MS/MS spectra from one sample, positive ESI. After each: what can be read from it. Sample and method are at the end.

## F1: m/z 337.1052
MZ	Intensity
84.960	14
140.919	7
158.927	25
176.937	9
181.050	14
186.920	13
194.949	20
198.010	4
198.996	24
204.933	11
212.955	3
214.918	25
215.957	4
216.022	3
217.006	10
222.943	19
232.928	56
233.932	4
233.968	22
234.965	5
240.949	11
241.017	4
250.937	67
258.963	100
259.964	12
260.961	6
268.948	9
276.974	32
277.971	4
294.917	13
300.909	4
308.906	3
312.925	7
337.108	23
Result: Tentative composition C18H18NaO5+. Another ion of the same compound would help confirm this. Some main peaks are unassigned, so the spectrum may be mixed. tR 0.0 min.

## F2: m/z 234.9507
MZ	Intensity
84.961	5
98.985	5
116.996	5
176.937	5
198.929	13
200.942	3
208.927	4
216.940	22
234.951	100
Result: Reads as inorganic or metal-containing ion. A better scan would help confirm this. tR 0.0 min.

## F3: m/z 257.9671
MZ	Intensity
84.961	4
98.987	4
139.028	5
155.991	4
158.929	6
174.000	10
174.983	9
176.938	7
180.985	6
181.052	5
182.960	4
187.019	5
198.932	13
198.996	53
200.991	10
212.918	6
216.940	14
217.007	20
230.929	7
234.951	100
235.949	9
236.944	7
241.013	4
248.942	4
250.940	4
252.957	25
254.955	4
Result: Reads as inorganic or metal-containing ion. tR 0.1 min.

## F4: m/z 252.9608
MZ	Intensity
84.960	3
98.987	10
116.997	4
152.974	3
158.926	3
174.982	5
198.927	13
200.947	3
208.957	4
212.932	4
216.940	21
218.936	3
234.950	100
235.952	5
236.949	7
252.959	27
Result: Reads as inorganic or metal-containing ion. tR 0.1 min.

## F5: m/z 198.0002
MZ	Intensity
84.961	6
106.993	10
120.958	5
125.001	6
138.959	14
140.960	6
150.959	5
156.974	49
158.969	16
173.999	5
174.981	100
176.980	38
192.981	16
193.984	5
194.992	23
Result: Reads as inorganic or metal-containing ion. tR 0.2 min.

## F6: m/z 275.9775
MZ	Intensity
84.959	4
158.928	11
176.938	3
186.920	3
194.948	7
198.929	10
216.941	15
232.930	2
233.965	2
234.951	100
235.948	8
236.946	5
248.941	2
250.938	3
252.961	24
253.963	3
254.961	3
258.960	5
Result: Reads as inorganic or metal-containing ion. tR 0.2 min.

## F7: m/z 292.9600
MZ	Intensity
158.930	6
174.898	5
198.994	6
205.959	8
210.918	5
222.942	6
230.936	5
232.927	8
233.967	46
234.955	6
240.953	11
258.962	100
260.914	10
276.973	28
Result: Reads as inorganic or metal-containing ion. tR 0.2 min.

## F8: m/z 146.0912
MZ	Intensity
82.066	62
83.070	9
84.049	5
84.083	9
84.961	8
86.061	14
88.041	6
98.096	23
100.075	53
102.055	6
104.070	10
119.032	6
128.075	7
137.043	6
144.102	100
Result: The ion is C5H12N3O2+. A better scan would help confirm this. tR 0.3 min.

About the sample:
Species: Homo sapiens
Acquired on: impact
Material: Urine
Method: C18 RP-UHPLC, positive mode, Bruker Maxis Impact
Clinical group: type 1 diabetes
Dataset: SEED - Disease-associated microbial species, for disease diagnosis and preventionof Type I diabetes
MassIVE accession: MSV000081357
